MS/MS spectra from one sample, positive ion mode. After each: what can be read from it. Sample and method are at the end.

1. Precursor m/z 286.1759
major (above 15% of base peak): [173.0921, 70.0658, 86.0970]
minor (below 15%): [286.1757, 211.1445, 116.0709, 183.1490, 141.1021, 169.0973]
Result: [M+H]+ of C13H23N3O4; a weak lead is Ile-Pro-Gly, CCC(C)C(N)C(=O)N1CCCC1C(=O)NCC(=O)O or something close to it. Confidence 0.51. tR 4.2 min.
Chance of each structure for C13H23N3O4 [M+H]+: Leu-Pro-Gly, CC(C)CC(N)C(=O)N1CCCC1C(=O)NCC(=O)O: 0.30; Ile-Pro-Gly, CCC(C)C(N)C(=O)N1CCCC1C(=O)NCC(=O)O: 0.10; none of these: 0.60
Assigned peaks: 70.0658: C4H8N+; 86.0970: C5H12N+; 116.0709: C5H10NO2+; 173.0921: C7H13N2O3+; 183.1490: C10H19N2O+; 211.1445: C11H19N2O2+ (C2H5NO2 lost); 286.1757: C13H24N3O4+ precursor

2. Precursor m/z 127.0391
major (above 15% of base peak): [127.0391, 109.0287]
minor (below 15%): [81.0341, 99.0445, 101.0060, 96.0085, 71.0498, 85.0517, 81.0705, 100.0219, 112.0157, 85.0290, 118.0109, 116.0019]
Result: Ion formula C6H7O3+; adduct and structure open. Likely class: Phenols. A better scan would help confirm this. Confidence 0.98. tR 4.3 min.
Assigned peaks: 71.0498: C4H7O+ (C2O2 lost); 81.0341: C5H5O+ (CH2O2 lost); 85.0290: C4H5O2+ (C2H2O lost); 99.0445: C5H7O2+ (CO lost); 109.0287: C6H5O2+ (H2O lost); 112.0157: C5H4O3+•; 127.0391: C6H7O3+ precursor

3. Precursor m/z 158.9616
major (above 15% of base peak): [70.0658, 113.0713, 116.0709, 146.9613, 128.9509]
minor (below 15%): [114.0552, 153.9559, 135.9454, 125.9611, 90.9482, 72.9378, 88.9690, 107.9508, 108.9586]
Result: Mass differences fit CH2O to 128.9509. tR 3.8 min.

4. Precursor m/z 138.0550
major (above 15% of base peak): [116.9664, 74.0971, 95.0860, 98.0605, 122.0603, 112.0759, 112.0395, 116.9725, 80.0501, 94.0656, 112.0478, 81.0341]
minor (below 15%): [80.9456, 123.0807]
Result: Best ion formula, uncertain: C7H8NO2+. Possibly formed in the source. Some main peaks are unassigned, so the spectrum may be mixed. tR 3.7 min.

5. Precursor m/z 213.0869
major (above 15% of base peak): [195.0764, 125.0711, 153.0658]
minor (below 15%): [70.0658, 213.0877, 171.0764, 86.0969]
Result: [M+H]+ of C9H12N2O4; a weak lead is O=C(O)CC1NC(=O)C2CCCN2C1=O or something close to it. Likely class: Carboxylic acids and derivatives. Confidence 0.57. tR 3.9 min.
Chance of each structure for C9H12N2O4 [M+H]+: O=C(O)CC1NC(=O)C2CCCN2C1=O: 0.57; none of these: 0.43
Assigned peaks: 70.0658: C4H8N+; 125.0711: C6H9N2O+ (C3H4O3 lost); 153.0658: C7H9N2O2+ (C2H4O2 lost); 195.0764: C9H11N2O3+ (H2O lost); 213.0877: C9H13N2O4+ precursor

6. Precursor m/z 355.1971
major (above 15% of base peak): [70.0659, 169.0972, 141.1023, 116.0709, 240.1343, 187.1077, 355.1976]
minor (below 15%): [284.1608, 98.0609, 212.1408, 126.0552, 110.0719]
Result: [M+H]+ of C16H26N4O5; probably CC(N)C(=O)N1CCCC1C(=O)NC(C)C(=O)N1CCCC1C(=O)O or a near isomer. Confidence 0.78. tR 3.9 min.
Chance of each structure for C16H26N4O5 [M+H]+: CC(N)C(=O)N1CCCC1C(=O)NC(C)C(=O)N1CCCC1C(=O)O: 0.78; none of these: 0.22
Assigned peaks: 70.0659: C4H8N+; 116.0709: C5H10NO2+; 141.1023: C7H13N2O+; 169.0972: C8H13N2O2+; 187.1077: C8H15N2O3+; 240.1343: C11H18N3O3+; 284.1608: C13H22N3O4+ (C3H5NO lost); 355.1976: C16H27N4O5+ precursor

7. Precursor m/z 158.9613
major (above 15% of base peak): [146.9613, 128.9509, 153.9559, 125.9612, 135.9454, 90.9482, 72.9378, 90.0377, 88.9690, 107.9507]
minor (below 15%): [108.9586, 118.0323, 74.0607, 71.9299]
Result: Reads as inorganic or metal-containing ion. Confidence 0.80. tR 4.3 min.

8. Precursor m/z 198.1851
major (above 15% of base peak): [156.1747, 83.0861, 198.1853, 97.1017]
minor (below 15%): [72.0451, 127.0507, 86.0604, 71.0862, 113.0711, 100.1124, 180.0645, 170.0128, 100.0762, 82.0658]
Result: C12H24NO+; most likely C12H23NO as [M+H]+. No structure assigned. Confidence 0.85. tR 3.8 min.
Assigned peaks: 72.0451: C3H6NO+; 83.0861: C6H11+; 86.0604: C4H8NO+; 97.1017: C7H13+; 156.1747: C10H22N+ (C2H2O lost); 198.1853: C12H24NO+ precursor

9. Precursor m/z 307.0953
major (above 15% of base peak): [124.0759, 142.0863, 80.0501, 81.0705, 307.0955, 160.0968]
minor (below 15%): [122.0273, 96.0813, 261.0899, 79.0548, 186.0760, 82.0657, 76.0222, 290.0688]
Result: C11H19N2O6S+; most likely C11H18N2O6S as [M+H]+. No structure assigned. Confidence 0.87. tR 3.8 min.
Assigned peaks: 79.0548: C6H7+; 80.0501: C5H6N+; 81.0705: C6H9+; 96.0813: C6H10N+; 122.0273: C3H8NO2S+; 124.0759: C7H10NO+; 142.0863: C7H12NO2+; 160.0968: C7H14NO3+; 186.0760: C8H12NO4+; 261.0899: C10H17N2O4S+ (CH2O2 lost); 307.0955: C11H19N2O6S+ precursor

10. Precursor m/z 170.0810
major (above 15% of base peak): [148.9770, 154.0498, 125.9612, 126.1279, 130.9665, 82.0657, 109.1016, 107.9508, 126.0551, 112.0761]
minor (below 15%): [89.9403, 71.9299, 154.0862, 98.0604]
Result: Best ion formula, uncertain: C8H12NO3+. Some main peaks are unassigned, so the spectrum may be mixed. tR 4.0 min.

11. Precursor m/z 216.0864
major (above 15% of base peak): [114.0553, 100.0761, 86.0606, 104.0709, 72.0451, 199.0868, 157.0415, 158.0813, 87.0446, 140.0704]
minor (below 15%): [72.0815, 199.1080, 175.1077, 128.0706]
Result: C9H14NO5+; most likely C9H13NO5 as [M+H]+. No structure assigned. Confidence 0.84. tR 4.0 min.
Assigned peaks: 72.0451: C3H6NO+; 72.0815: C4H10N+; 86.0606: C4H8NO+; 87.0446: C4H7O2+; 100.0761: C5H10NO+; 104.0709: C4H10NO2+; 114.0553: C5H8NO2+; 128.0706: C6H10NO2+ (C3H4O3 lost); 140.0704: C7H10NO2+ (C2H4O3 lost); 158.0813: C7H12NO3+ (C2H2O2 lost)

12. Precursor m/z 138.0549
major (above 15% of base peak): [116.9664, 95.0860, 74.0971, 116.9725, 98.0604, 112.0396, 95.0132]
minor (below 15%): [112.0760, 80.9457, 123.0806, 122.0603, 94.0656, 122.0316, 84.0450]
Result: Best ion formula, uncertain: C7H8NO2+. Some main peaks are unassigned, so the spectrum may be mixed. tR 4.2 min.

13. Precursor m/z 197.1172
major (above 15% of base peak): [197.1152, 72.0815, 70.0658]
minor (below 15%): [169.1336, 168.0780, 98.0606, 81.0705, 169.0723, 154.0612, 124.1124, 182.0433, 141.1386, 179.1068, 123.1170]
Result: Mass differences fit H2O to 179.1068, C2H2O3 to 123.1170. By mass alone: 154.0612 C6H8N3O2+, 124.1124 C8H14N+, 123.1170 C9H15+. tR 4.3 min.

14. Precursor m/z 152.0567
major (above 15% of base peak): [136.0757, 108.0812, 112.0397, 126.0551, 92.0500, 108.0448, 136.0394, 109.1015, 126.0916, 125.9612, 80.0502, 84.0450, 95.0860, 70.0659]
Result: Ion formula C5H6N5O+; adduct and structure open. A better scan would help confirm this. Some main peaks are unassigned, so the spectrum may be mixed. tR 4.0 min.

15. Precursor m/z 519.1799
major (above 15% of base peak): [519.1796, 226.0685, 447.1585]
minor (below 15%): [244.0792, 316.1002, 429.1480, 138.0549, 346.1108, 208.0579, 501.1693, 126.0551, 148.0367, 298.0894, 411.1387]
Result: Likely (NAG)(NAM)-None, CC(=O)NC1C(OC2C(CO)OC(O)C(NC(C)=O)C2OC(C)C(=O)O)OC(CO)C(O)C1O (C19H32N2O13, [M+Na]+). Likely class: Organooxygen compounds. Confidence 0.75. tR 3.9 min.
Chance of each structure for C19H32N2O13 [M+Na]+: (NAG)(NAM)-None, CC(=O)NC1C(OC2C(CO)OC(O)C(NC(C)=O)C2OC(C)C(=O)O)OC(CO)C(O)C1O: 0.75; CC(=O)NC(C=O)C(OC(C)C(=O)O)C(OC1OC(CO)C(O)C(O)C1NC(C)=O)C(O)CO: 0.10; beta-MurNAc-(1->4)-GlcpNAc, CC(=O)NC1C(O)OC(CO)C(OC2OC(CO)C(O)C(OC(C)C(=O)O)C2NC(C)=O)C1O: 0.03; none of these: 0.12
Assigned peaks: 126.0551: C6H8NO2+; 138.0549: C7H8NO2+; 148.0367: C6H7NNaO2+; 208.0579: C8H11NNaO4+; 226.0685: C8H13NNaO5+; 244.0792: C8H15NNaO6+; 298.0894: C11H17NNaO7+; 316.1002: C11H19NNaO8+; 346.1108: C12H21NNaO9+; 411.1387: C16H24N2NaO9+; 429.1480: C16H26N2NaO10+ (C3H6O3 lost); 447.1585: C16H28N2NaO11+ (C3H4O2 lost); 501.1693: C19H30N2NaO12+ (H2O lost); 519.1796: C19H32N2NaO13+ precursor

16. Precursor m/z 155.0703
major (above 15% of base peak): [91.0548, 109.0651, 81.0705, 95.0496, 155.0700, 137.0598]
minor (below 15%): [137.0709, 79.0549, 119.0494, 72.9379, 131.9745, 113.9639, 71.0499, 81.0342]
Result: C8H11O3+; most likely C8H10O3 as [M+H]+. No structure assigned. Confidence 0.87. tR 4.3 min.
Assigned peaks: 71.0499: C4H7O+ (C4H4O2 lost); 79.0549: C6H7+ (C2H4O3 lost); 81.0342: C5H5O+ (C3H6O2 lost); 81.0705: C6H9+ (C2H2O3 lost); 91.0548: C7H7+ (CH2O2 + H2O lost); 95.0496: C6H7O+ (C2H4O2 lost); 109.0651: C7H9O+ (CH2O2 lost); 119.0494: C8H7O+ (2 H2O lost); 137.0598: C8H9O2+ (H2O lost); 155.0700: C8H11O3+ precursor

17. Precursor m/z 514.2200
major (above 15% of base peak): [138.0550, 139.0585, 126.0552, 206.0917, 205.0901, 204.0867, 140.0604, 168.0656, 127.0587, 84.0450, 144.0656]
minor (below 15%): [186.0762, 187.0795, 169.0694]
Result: By mass alone: 168.0656 C8H10NO3+, 144.0656 C6H10NO3+, 138.0550 C7H8NO2+, 126.0552 C6H8NO2+, 84.0450 C4H6NO+. tR 4.1 min.

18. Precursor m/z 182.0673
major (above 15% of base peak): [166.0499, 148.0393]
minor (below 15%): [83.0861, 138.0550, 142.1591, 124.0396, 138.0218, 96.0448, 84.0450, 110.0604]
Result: Ion formula C6H8N5O2+; adduct and structure open. A better scan would help confirm this. tR 4.1 min.

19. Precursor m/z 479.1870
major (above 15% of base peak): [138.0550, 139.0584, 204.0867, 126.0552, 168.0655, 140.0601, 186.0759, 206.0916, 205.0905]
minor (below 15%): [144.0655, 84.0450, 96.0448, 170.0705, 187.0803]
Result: [M+H-H2O]+ of C19H32N2O13; probably (NAG)(NAM)-None, CC(=O)NC1C(OC2C(CO)OC(O)C(NC(C)=O)C2OC(C)C(=O)O)OC(CO)C(O)C1O or a near isomer. Likely class: Organooxygen compounds. Confidence 0.78. tR 4.2 min.
Chance of each structure: (NAG)(NAM)-None, CC(=O)NC1C(OC2C(CO)OC(O)C(NC(C)=O)C2OC(C)C(=O)O)OC(CO)C(O)C1O as [M+H-H2O]+: 0.12; (NAG)(anNAM)-None, CC(=O)NC1C(OC2C3COC(O3)C(NC(C)=O)C2OC(C)C(=O)O)OC(CO)C(O)C1O as [M+H]+: 0.04; none of these: 0.84
Assigned peaks: 84.0450: C4H6NO+; 96.0448: C5H6NO+; 126.0552: C6H8NO2+; 138.0550: C7H8NO2+; 144.0655: C6H10NO3+; 168.0655: C8H10NO3+; 186.0759: C8H12NO4+; 204.0867: C8H14NO5+

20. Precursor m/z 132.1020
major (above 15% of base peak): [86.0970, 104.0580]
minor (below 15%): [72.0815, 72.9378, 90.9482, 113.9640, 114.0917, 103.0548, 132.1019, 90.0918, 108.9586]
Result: [M+H]+ of C6H13NO2; a weak lead is Leucine, CC(C)CC(N)C(=O)O or something close to it. Likely class: Carboxylic acids and derivatives. A better scan would help confirm this. Confidence 0.63. tR 3.8 min.
Chance of each structure for C6H13NO2 [M+H]+: Leucine, CC(C)CC(N)C(=O)O: 0.63; Isoleucine, CCC(C)C(N)C(=O)O: 0.05; none of these: 0.32
Assigned peaks: 72.0815: C4H10N+ (C2H4O2 lost); 86.0970: C5H12N+ (CH2O2 lost); 132.1019: C6H14NO2+ precursor

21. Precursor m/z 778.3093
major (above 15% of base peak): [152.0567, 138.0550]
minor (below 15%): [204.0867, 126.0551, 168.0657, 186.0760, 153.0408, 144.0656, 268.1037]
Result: By mass alone: 138.0550 C7H8NO2+, 126.0551 C6H8NO2+. tR 4.1 min.

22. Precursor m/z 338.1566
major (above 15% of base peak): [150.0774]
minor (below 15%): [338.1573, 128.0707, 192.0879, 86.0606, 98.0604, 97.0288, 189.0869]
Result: C13H20N7O4+; most likely C13H19N7O4 as [M+H]+. No structure assigned. Likely class: Purine nucleosides. Confidence 0.82. tR 3.8 min.
Assigned peaks: 86.0606: C4H8NO+; 128.0707: C6H10NO2+; 150.0774: C6H8N5+; 192.0879: C8H10N5O+; 338.1573: C13H20N7O4+ precursor

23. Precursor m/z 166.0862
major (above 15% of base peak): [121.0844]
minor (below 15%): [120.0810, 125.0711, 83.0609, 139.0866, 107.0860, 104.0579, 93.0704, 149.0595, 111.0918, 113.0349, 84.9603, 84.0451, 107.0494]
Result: Best ion formula, uncertain: C9H12NO2+. Some main peaks are unassigned, so the spectrum may be mixed. tR 4.1 min.

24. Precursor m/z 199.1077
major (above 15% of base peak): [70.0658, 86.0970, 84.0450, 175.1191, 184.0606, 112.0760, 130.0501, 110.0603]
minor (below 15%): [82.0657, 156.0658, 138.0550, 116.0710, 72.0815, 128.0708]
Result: C9H15N2O3+; most likely C9H14N2O3 as [M+H]+. No structure assigned. Confidence 0.84. tR 4.0 min.
Assigned peaks: 70.0658: C4H8N+; 72.0815: C4H10N+; 82.0657: C5H8N+; 84.0450: C4H6NO+; 86.0970: C5H12N+; 110.0603: C6H8NO+ (C3H7NO2 lost); 112.0760: C6H10NO+ (C3H5NO2 lost); 116.0710: C5H10NO2+ (C4H5NO lost); 128.0708: C6H10NO2+ (C3H5NO lost); 130.0501: C5H8NO3+ (C4H7N lost); 138.0550: C7H8NO2+ (C2H7NO lost); 156.0658: C7H10NO3+ (C2H5N lost)

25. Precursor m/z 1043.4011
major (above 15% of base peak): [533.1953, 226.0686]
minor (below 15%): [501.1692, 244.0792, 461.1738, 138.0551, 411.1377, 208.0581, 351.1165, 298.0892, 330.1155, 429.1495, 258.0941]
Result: Ion formula C40H68N4NaO26+; adduct and structure open. This ion alone may not settle the call. Some main peaks are unassigned, so the spectrum may be mixed. tR 4.1 min.

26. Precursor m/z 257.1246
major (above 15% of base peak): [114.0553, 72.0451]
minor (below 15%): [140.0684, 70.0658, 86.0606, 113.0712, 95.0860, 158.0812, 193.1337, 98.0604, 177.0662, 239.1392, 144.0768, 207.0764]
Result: Best ion formula, uncertain: C10H17N4O4+. Confidence 0.85. tR 4.2 min.
Assigned peaks: 70.0658: C4H8N+; 72.0451: C3H6NO+; 86.0606: C4H8NO+; 114.0553: C5H8NO2+

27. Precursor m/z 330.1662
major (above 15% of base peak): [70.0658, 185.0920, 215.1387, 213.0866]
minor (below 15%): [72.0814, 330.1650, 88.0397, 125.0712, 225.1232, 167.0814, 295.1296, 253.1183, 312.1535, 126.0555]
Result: [M+H]+ of C14H23N3O6; a weak lead is Asp-Pro-Val, CC(C)C(NC(=O)C1CCCN1C(=O)C(N)CC(=O)O)C(=O)O or something close to it. Confidence 0.68. tR 4.2 min.
Chance of each structure for C14H23N3O6 [M+H]+: Asp-Pro-Val, CC(C)C(NC(=O)C1CCCN1C(=O)C(N)CC(=O)O)C(=O)O: 0.68; none of these: 0.32
Assigned peaks: 70.0658: C4H8N+; 72.0814: C4H10N+; 88.0397: C3H6NO2+; 125.0712: C6H9N2O+; 126.0555: C6H8NO2+; 167.0814: C8H11N2O2+; 185.0920: C8H13N2O3+; 213.0866: C9H13N2O4+; 215.1387: C10H19N2O3+; 225.1232: C11H17N2O3+; 253.1183: C12H17N2O4+ (C2H7NO2 lost); 295.1296: C14H19N2O5+ (H2O + NH3 lost); 330.1650: C14H24N3O6+ precursor

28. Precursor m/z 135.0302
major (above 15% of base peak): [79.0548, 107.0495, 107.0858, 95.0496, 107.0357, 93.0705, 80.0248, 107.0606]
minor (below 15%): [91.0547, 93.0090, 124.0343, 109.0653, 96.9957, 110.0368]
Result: Ion formula C5H3N4O+; adduct and structure open. This ion alone may not settle the call. Some main peaks are unassigned, so the spectrum may be mixed. tR 4.0 min.

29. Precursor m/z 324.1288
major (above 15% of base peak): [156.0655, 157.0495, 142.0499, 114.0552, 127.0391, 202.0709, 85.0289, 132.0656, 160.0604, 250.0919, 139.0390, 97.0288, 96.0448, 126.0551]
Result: Best ion formula, uncertain: C12H22NO9+. Confidence 0.81. tR 4.0 min.
Assigned peaks: 85.0289: C4H5O2+; 96.0448: C5H6NO+; 97.0288: C5H5O2+; 114.0552: C5H8NO2+; 126.0551: C6H8NO2+; 127.0391: C6H7O3+; 132.0656: C5H10NO3+; 139.0390: C7H7O3+; 142.0499: C6H8NO3+; 156.0655: C7H10NO3+; 157.0495: C7H9O4+; 160.0604: C6H10NO4+; 202.0709: C8H12NO5+; 250.0919: C9H16NO7+ (C3H6O2 lost)

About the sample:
Sample origin: Streptomyces scabies
MS platform: Q Exactive
Study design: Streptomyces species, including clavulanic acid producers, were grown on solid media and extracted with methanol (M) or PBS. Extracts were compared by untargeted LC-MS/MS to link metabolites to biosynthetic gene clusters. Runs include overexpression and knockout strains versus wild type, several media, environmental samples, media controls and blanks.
This injection: extract: methanol; genotype: knockout; medium: OBA
Title: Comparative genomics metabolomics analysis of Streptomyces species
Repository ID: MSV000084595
